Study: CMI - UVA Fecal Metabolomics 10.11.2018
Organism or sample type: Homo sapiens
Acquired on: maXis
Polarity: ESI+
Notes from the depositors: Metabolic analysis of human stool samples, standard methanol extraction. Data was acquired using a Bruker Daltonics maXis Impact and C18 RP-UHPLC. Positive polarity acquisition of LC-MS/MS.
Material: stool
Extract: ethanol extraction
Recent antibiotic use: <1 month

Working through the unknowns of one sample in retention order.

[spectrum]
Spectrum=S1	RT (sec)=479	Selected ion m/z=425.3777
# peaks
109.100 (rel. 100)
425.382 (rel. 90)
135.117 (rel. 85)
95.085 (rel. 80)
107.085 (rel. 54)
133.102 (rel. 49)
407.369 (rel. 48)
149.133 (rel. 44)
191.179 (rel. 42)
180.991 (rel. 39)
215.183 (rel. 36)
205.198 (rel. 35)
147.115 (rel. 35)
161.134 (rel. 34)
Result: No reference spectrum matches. Formula: undetermined. Low-mass fragments fit 149.133 C11H17+, 135.117 C10H15+, 133.102 C10H13+, 107.085 C8H11+, 95.085 C7H11+.

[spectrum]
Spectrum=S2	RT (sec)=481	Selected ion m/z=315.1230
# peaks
149.060 (rel. 100) "C9H9O2+"
105.034 (rel. 31) "C7H5O+"
150.063 (rel. 12)
245.034 (rel. 8)
127.148 (rel. 8)
131.162 (rel. 7)
251.862 (rel. 7)
274.064 (rel. 7)
115.962 (rel. 6)
294.002 (rel. 6)
133.975 (rel. 6)
271.040 (rel. 6)
296.120 (rel. 6)
126.100 (rel. 6)
Result: Tentatively Diethylene glycol dibenzoate, O=C(OCCOCCOC(=O)c1ccccc1)c1ccccc1 or a related isomer (C18H18O5, [M+H]+). (p = 0.56).
Candidates for C18H18O5 [M+H]+, with the chance of each: Diethylene glycol dibenzoate, O=C(OCCOCCOC(=O)c1ccccc1)c1ccccc1, p=0.45 | not listed, p=0.55

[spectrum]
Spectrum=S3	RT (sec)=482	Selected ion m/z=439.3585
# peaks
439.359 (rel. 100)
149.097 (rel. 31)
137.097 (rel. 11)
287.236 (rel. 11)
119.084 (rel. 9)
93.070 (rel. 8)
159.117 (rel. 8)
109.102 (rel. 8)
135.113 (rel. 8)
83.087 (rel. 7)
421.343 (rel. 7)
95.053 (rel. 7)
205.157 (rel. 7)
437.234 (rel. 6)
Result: Composition C30H47O2+; not identified further.

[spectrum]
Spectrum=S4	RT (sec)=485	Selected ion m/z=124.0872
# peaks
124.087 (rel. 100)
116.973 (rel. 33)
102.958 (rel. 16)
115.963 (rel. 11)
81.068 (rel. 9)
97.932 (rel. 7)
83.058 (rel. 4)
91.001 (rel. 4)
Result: Likely inorganic or metal-containing ion. (p = 0.80)

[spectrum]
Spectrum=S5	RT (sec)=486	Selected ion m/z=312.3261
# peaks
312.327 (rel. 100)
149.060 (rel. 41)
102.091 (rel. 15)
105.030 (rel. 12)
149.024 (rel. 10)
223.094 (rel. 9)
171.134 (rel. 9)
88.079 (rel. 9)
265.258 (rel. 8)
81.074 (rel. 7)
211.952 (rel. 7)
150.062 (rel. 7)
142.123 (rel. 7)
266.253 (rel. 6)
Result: Best ion formula, uncertain: C20H42NO+. A better scan would help confirm this.

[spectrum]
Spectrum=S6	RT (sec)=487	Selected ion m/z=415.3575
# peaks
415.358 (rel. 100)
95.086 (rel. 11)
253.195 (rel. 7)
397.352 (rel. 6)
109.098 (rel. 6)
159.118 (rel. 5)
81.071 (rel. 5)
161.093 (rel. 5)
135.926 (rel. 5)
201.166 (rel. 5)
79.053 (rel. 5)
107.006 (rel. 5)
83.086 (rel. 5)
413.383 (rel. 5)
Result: Composition C28H47O2+; not identified further.

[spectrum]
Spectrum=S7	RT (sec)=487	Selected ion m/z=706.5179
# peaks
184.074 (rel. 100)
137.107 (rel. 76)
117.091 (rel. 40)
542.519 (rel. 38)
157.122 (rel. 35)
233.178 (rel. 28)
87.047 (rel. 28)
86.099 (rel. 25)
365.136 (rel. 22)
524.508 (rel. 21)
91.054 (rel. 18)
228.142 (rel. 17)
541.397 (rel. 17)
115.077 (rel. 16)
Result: Best ion formula, uncertain: C41H73NO6P+.

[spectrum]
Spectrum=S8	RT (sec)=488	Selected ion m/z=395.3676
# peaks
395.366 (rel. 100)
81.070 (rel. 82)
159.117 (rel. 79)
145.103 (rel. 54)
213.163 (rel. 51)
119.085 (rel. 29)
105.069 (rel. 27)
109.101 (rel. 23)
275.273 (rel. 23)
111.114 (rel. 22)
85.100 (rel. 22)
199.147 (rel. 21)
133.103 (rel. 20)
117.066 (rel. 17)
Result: Composition C29H47+; not identified further.

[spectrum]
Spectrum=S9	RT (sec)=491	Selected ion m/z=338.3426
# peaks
338.343 (rel. 100) "C22H44NO+ precursor"
321.318 (rel. 34)
97.101 (rel. 28) "C7H13+"
303.306 (rel. 24) "C22H39+ (H2O + NH3 lost)"
111.118 (rel. 21) "C8H15+"
83.086 (rel. 16) "C6H11+"
184.171 (rel. 13)
135.117 (rel. 13) "C10H15+"
149.131 (rel. 11)
123.116 (rel. 9)
95.084 (rel. 9)
121.102 (rel. 9) "C9H13+"
198.186 (rel. 8) "C12H24NO+"
109.104 (rel. 8)
Result: Composition C22H44NO+; not identified further. (p = 1.00)

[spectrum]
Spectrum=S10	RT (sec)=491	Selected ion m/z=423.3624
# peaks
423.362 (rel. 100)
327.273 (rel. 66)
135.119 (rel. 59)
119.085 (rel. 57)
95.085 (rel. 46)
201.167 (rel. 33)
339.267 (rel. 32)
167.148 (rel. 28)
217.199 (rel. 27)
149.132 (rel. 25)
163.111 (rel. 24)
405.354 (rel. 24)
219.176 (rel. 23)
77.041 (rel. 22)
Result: Composition C30H47O+; not identified further. A better scan would help confirm this. Much of the strong signal is not assigned to this ion.

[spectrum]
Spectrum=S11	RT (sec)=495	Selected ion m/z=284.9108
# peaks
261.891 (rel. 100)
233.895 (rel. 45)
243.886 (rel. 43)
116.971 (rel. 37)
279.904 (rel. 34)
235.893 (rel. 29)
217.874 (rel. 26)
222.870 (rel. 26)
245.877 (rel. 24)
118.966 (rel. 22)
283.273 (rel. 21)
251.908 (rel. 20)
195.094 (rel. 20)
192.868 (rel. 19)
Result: Likely inorganic or metal-containing ion. (p = 0.65)

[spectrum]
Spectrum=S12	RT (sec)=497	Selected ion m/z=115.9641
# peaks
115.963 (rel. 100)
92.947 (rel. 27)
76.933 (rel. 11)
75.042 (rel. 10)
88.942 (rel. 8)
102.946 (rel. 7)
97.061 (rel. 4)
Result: Likely inorganic or metal-containing ion. A better scan would help confirm this. (p = 0.78)

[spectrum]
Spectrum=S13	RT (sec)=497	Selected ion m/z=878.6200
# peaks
264.269 (rel. 100) "C18H34N+"
536.503 (rel. 43) "C34H66NO3+"
252.270 (rel. 23) "C17H34N+"
265.273 (rel. 23)
860.613 (rel. 20) "C46H86NO13+ (H2O lost)"
537.508 (rel. 14)
518.493 (rel. 14) "C34H64NO2+"
861.608 (rel. 13)
282.279 (rel. 13) "C18H36NO+"
506.499 (rel. 6)
519.502 (rel. 5)
266.276 (rel. 5)
253.270 (rel. 4)
538.515 (rel. 4)
Result: A weak lead: Hex2Cer 34:1;O3, C46H87NO14, [M+H]+. (p = 0.87)

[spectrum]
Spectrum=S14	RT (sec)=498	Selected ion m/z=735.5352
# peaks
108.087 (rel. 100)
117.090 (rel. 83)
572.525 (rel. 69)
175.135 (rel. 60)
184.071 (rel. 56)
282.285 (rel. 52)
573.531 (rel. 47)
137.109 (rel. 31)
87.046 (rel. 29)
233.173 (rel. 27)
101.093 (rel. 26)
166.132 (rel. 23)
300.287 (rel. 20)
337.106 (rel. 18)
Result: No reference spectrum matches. Formula: undetermined.

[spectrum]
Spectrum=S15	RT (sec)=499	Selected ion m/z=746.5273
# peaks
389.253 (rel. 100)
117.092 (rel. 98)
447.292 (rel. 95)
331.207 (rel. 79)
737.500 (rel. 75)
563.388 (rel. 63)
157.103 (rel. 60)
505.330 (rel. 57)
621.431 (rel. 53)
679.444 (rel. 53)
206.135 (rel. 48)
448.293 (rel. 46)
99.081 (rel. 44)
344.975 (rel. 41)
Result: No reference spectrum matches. Formula: undetermined. Low-mass fragments fit 99.081 C6H11O+.

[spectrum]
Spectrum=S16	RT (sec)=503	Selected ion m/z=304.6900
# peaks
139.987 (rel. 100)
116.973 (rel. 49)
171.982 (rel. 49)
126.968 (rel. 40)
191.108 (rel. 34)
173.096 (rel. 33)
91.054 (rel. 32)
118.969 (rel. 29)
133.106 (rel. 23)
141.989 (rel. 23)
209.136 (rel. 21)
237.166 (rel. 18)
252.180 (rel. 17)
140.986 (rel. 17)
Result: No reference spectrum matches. Formula: undetermined. Low-mass fragments fit 91.054 C7H7+. Often a marker: 91.054 (benzyl or tropylium); isomers are possible.

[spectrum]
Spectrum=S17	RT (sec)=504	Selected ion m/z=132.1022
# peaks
86.097 (rel. 100) "C5H12N+ (CH2O2 lost)"
115.966 (rel. 36)
132.102 (rel. 32) "C6H14NO2+ precursor"
97.015 (rel. 22)
121.969 (rel. 19)
110.915 (rel. 10)
105.070 (rel. 10)
100.012 (rel. 9)
110.012 (rel. 9)
109.018 (rel. 9)
87.999 (rel. 8)
90.053 (rel. 8)
114.997 (rel. 8)
98.007 (rel. 6)
Result: Likely formula C6H13NO2 ([M+H]+, ion C6H14NO2+). A better scan would help confirm this. (p = 0.85).
Candidates for C6H13NO2 [M+H]+, with the chance of each: Leucine, CC(C)CC(N)C(=O)O, p=0.26 | Isoleucine, CCC(C)C(N)C(=O)O, p=0.04 | not listed, p=0.70

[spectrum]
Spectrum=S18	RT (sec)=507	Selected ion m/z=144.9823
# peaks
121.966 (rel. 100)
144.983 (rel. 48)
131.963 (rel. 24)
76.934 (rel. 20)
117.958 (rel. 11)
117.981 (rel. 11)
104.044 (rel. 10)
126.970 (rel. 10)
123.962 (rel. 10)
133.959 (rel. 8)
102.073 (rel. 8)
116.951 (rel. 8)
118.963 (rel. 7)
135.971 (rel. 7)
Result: Likely inorganic or metal-containing ion. (p = 0.80)

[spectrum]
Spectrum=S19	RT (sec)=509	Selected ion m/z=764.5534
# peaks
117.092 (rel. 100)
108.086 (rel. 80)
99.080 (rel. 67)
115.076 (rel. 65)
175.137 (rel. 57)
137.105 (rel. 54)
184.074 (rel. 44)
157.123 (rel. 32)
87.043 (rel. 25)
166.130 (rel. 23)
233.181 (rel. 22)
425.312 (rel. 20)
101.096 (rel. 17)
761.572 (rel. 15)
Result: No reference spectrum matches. Formula: undetermined. Low-mass fragments fit 157.123 C9H17O2+, 115.076 C6H11O2+, 87.043 C4H7O2+.

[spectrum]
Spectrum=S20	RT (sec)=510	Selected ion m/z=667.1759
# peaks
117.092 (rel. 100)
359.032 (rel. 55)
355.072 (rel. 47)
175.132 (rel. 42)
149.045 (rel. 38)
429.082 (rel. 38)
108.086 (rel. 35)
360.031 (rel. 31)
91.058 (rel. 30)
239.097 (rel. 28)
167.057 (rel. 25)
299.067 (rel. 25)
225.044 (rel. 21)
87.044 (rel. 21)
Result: Likely siloxane background ion. A better scan would help confirm this. (p = 0.93)

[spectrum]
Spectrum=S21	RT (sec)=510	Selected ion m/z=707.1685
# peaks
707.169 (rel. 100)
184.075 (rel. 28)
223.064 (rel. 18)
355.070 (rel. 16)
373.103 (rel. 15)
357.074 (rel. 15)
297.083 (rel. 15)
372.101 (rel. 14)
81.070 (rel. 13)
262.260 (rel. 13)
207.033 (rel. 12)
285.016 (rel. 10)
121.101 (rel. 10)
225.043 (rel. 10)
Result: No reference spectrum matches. Formula: undetermined. Low-mass fragments fit 121.101 C9H13+, 81.070 C6H9+.

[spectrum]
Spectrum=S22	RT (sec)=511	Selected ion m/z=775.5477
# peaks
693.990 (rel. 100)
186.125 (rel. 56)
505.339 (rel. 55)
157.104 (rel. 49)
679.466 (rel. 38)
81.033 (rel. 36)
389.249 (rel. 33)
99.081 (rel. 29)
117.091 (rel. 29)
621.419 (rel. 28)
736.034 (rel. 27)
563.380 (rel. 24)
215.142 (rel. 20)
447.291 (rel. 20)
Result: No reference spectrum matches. Formula: undetermined. Low-mass fragments fit 117.091 C6H13O2+, 99.081 C6H11O+.

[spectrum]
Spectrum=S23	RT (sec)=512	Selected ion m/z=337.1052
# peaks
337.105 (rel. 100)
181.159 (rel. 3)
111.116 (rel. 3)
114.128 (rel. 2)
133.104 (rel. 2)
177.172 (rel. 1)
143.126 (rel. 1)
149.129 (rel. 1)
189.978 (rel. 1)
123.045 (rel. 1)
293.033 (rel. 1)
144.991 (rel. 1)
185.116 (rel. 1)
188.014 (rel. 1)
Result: Best ion formula, uncertain: C18H18NaO5+. A better scan would help confirm this.

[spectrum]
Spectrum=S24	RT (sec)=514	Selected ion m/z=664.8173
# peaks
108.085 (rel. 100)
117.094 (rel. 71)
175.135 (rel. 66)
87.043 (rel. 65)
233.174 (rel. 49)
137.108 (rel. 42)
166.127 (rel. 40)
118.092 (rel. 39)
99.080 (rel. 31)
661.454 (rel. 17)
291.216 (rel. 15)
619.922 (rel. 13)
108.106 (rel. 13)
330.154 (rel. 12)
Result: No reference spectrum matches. Formula: undetermined. Low-mass fragments fit 137.108 C8H13N2+.

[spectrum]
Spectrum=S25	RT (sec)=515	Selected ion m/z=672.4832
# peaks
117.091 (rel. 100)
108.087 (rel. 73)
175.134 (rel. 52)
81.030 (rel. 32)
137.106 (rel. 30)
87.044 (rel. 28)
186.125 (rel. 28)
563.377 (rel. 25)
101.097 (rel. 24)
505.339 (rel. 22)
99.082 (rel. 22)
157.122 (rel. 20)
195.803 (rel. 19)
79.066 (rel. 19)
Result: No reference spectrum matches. Formula: undetermined. Low-mass fragments fit 117.091 C6H13O2+, 87.044 C4H7O2+.

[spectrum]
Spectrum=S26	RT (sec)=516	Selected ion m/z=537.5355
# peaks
282.279 (rel. 100) "C18H36NO+"
299.309 (rel. 39)
281.296 (rel. 27) "C18H37N2+"
537.534 (rel. 22) "C34H69N2O2+ precursor"
283.284 (rel. 19)
300.313 (rel. 10)
95.086 (rel. 3)
254.252 (rel. 2)
284.279 (rel. 2)
Result: Likely formula C34H68N2O2 ([M+H]+, ion C34H69N2O2+). A better scan would help confirm this. (p = 0.72).
Candidates for C34H68N2O2 [M+H]+, with the chance of each: N-[2-(hexadecanoylamino)ethyl]hexadecanamide, CCCCCCCCCCCCCCCC(=O)NCCNC(=O)CCCCCCCCCCCCCCC, p=0.18 | 2-hexyl-N-[2-(2-hexyldecanoylamino)ethyl]decanamide, CCCCCCCCC(CCCCCC)C(=O)NCCNC(=O)C(CCCCCC)CCCCCCCC, p=0.04 | not listed, p=0.78

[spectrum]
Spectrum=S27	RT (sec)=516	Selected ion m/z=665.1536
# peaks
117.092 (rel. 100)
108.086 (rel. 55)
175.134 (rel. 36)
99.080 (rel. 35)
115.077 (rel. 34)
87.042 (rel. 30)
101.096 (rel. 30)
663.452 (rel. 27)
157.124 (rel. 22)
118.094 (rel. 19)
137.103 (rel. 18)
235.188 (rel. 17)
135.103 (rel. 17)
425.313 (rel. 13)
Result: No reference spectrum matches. Formula: undetermined. Low-mass fragments fit 117.092 C6H13O2+, 101.096 C6H13O+.

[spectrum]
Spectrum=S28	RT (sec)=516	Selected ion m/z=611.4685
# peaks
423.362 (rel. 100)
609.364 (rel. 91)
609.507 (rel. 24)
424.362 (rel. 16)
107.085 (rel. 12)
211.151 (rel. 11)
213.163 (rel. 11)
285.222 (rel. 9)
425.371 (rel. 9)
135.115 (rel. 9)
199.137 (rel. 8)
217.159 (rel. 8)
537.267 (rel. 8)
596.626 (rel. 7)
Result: Composition C39H63O5+; not identified further.

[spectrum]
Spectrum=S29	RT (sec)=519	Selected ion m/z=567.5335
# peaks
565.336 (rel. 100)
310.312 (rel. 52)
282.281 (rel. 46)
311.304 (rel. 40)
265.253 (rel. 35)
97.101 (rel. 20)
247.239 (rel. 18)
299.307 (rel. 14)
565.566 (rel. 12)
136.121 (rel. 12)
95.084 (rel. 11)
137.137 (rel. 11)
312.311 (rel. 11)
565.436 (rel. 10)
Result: Composition C36H71O4+; not identified further. A better scan would help confirm this. Much of the strong signal is not assigned to this ion.
